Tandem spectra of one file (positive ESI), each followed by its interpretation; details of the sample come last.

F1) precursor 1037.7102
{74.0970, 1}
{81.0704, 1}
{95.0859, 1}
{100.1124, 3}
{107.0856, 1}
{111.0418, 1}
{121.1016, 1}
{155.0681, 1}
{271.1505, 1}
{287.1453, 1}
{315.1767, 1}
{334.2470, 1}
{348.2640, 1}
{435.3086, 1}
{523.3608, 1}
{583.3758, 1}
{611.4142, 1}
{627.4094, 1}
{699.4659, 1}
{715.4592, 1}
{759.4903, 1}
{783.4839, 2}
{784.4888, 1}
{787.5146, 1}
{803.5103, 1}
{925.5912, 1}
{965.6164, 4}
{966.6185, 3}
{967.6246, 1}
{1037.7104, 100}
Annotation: Fragments with one fitting formula: 107.0856 C8H11+, 100.1124 C6H14N+, 95.0859 C7H11+, 81.0704 C6H9+, 74.0970 C4H12N+. RT = 688 s

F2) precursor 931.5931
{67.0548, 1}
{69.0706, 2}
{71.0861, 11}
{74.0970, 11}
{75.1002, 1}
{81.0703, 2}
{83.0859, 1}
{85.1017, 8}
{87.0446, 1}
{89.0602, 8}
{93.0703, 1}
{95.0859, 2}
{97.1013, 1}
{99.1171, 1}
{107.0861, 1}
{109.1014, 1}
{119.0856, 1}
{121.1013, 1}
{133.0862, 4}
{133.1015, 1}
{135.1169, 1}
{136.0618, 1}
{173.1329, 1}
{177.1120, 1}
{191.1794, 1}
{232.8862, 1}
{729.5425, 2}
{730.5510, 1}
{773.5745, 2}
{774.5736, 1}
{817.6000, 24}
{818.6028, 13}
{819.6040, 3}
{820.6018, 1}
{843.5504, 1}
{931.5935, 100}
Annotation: Fragments with one fitting formula: 109.1014 C8H13+, 99.1171 C7H15+, 95.0859 C7H11+, 93.0703 C7H9+, 89.0602 C4H9O2+, 87.0446 C4H7O2+, 85.1017 C6H13+, 81.0703 C6H9+, 74.0970 C4H12N+. Possible markers: 89.0602 (polyethylene glycol unit). RT = 688 s

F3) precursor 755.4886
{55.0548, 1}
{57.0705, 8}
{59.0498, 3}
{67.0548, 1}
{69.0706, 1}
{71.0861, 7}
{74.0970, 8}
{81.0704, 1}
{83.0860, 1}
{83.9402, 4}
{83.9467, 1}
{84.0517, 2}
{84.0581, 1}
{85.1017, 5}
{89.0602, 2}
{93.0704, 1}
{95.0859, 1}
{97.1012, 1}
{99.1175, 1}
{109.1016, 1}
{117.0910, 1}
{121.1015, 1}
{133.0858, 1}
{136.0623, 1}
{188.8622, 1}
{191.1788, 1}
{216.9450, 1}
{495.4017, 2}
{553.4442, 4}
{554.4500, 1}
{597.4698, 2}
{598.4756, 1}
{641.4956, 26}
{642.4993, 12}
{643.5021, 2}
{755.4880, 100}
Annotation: Fragments with one fitting formula: 95.0859 C7H11+, 89.0602 C4H9O2+, 85.1017 C6H13+, 81.0704 C6H9+, 74.0970 C4H12N+. RT = 689 s

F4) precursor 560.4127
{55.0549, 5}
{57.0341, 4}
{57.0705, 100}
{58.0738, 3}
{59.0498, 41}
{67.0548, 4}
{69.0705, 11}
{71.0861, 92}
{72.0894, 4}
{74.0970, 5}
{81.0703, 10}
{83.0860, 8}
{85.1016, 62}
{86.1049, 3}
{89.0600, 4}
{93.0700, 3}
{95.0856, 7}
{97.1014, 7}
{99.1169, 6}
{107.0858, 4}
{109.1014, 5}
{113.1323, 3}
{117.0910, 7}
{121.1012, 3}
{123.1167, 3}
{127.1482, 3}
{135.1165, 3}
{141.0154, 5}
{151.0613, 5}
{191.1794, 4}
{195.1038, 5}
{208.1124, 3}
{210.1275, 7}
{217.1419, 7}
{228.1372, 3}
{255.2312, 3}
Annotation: Fragments with one fitting formula: 117.0910 C6H13O2+, 99.1169 C7H15+, 97.1014 C7H13+, 95.0856 C7H11+, 85.1016 C6H13+, 83.0860 C6H11+, 81.0703 C6H9+, 74.0970 C4H12N+, 71.0861 C5H11+. RT = 690 s

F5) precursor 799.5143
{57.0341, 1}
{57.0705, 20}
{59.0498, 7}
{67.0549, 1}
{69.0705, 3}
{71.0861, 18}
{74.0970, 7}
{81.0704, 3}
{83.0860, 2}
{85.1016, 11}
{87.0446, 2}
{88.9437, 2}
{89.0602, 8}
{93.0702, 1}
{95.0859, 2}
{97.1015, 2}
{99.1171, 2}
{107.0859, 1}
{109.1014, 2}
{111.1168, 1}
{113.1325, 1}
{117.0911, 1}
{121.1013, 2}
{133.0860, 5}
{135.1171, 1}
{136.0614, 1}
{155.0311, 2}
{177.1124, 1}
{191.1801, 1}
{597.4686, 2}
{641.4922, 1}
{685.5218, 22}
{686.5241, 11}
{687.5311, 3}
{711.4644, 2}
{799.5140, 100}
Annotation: Fragments with one fitting formula: 109.1014 C8H13+, 107.0859 C8H11+, 99.1171 C7H15+, 97.1015 C7H13+, 95.0859 C7H11+, 89.0602 C4H9O2+, 87.0446 C4H7O2+, 85.1016 C6H13+, 83.0860 C6H11+, 81.0704 C6H9+, 74.0970 C4H12N+, 71.0861 C5H11+. Possible markers: 89.0602 (polyethylene glycol unit). RT = 691 s

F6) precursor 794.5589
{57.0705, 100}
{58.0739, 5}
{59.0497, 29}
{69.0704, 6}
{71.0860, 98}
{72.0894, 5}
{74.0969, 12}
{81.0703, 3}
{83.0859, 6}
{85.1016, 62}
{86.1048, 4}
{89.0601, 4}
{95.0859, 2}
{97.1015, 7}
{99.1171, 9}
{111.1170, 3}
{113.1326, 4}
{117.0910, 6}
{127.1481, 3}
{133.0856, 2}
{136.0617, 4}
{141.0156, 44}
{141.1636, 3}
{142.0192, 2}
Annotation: Fragments with one fitting formula: 117.0910 C6H13O2+, 99.1171 C7H15+, 97.1015 C7H13+, 85.1016 C6H13+, 83.0859 C6H11+, 74.0969 C4H12N+, 71.0860 C5H11+, 69.0704 C5H9+. RT = 691 s

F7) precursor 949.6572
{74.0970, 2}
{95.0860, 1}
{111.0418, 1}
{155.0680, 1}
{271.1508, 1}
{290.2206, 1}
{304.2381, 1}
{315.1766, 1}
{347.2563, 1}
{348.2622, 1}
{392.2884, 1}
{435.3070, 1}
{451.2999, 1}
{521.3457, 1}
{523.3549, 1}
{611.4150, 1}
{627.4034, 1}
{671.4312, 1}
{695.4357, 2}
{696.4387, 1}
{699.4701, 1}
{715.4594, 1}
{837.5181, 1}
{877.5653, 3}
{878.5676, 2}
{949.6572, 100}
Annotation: Fragments with one fitting formula: 95.0860 C7H11+, 74.0970 C4H12N+. RT = 692 s

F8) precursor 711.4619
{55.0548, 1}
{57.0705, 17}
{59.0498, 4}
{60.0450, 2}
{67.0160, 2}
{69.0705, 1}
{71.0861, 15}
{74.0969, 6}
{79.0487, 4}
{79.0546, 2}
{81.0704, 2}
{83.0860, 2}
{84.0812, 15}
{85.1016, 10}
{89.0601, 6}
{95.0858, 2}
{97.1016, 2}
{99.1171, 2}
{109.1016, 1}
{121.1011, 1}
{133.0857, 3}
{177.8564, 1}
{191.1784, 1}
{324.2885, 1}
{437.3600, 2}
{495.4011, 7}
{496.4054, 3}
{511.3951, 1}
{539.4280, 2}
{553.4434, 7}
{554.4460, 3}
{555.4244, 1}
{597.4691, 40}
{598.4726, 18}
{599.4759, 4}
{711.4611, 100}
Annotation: Fragments with one fitting formula: 89.0601 C4H9O2+, 85.1016 C6H13+, 84.0812 C5H10N+, 74.0969 C4H12N+, 71.0861 C5H11+. Possible markers: 84.0812 (lysine or pipecolate immonium). RT = 692 s

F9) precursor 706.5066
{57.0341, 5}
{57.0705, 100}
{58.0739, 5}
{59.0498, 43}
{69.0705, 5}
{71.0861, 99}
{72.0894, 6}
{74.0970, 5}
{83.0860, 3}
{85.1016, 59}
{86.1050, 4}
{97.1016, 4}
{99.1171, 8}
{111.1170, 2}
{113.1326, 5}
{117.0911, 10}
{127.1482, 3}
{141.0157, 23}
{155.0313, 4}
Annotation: Fragments with one fitting formula: 117.0911 C6H13O2+, 99.1171 C7H15+, 85.1016 C6H13+, 71.0861 C5H11+. RT = 693 s

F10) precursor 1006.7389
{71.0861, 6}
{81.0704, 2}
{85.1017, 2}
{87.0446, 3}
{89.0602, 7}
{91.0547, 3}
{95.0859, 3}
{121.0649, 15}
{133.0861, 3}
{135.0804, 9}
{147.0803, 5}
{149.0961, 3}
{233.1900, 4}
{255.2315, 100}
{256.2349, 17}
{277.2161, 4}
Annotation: Fragments with one fitting formula: 147.0803 C10H11O+, 135.0804 C9H11O+, 121.0649 C8H9O+, 89.0602 C4H9O2+. RT = 694 s

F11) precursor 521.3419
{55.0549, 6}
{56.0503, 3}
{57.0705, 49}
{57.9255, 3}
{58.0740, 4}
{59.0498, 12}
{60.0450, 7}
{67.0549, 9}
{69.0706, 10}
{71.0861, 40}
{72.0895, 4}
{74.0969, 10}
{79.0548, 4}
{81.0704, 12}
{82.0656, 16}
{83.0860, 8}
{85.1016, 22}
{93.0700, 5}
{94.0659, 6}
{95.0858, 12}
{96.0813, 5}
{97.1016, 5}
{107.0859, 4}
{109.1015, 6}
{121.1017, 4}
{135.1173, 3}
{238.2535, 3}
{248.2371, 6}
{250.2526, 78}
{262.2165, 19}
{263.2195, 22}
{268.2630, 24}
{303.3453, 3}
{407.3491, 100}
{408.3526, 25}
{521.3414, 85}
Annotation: Fragments with one fitting formula: 109.1015 C8H13+, 97.1016 C7H13+, 95.0858 C7H11+, 93.0700 C7H9+, 85.1016 C6H13+, 83.0860 C6H11+, 82.0656 C5H8N+, 81.0704 C6H9+, 74.0969 C4H12N+. RT = 694 s

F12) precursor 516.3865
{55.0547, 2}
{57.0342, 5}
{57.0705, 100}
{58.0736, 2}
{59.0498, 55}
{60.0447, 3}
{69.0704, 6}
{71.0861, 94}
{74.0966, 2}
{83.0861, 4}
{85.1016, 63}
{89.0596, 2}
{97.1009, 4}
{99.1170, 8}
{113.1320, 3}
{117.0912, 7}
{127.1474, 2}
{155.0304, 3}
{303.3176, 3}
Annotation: Fragments with one fitting formula: 117.0912 C6H13O2+, 99.1170 C7H15+, 85.1016 C6H13+, 71.0861 C5H11+, 69.0704 C5H9+. RT = 695 s

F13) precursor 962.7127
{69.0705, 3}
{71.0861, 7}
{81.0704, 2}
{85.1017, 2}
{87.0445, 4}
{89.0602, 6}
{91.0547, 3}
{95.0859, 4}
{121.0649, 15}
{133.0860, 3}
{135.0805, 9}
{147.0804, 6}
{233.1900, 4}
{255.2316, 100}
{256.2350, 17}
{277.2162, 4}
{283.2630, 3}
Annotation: Fragments with one fitting formula: 135.0805 C9H11O+, 121.0649 C8H9O+, 89.0602 C4H9O2+. RT = 695 s

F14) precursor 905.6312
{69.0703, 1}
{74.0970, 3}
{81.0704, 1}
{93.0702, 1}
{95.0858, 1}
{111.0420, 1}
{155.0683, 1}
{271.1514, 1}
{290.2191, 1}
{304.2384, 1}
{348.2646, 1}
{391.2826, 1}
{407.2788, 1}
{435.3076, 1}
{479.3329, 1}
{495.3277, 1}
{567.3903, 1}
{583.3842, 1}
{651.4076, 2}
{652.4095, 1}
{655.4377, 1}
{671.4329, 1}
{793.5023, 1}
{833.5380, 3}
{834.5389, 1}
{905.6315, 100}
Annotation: Fragments with one fitting formula: 95.0858 C7H11+, 93.0702 C7H9+, 81.0704 C6H9+, 69.0703 C5H9+. RT = 695 s

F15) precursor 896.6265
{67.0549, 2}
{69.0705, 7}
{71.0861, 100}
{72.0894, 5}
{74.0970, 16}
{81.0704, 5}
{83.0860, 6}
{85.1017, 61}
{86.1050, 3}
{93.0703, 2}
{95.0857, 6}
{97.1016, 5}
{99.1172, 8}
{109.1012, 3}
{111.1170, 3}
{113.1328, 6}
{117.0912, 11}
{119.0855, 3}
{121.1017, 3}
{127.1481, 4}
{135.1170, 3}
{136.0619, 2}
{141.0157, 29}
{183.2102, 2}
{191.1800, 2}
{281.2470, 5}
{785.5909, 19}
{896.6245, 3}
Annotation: Fragments with one fitting formula: 117.0912 C6H13O2+, 113.1328 C8H17+, 99.1172 C7H15+, 97.1016 C7H13+, 95.0857 C7H11+, 85.1017 C6H13+, 83.0860 C6H11+, 74.0970 C4H12N+. RT = 696 s

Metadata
Source given for the study: environmental samples
Instrument: Q Exactive HF
Preparation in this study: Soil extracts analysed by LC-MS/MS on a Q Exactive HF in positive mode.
Method: positive mode LC-MS/MS, Q Exactive HF
Material: forest soil
Setting: forest
Study: Tuebingen Forest Soil Meta-Metabolome
Keywords: Soil, Meta-Metabolome
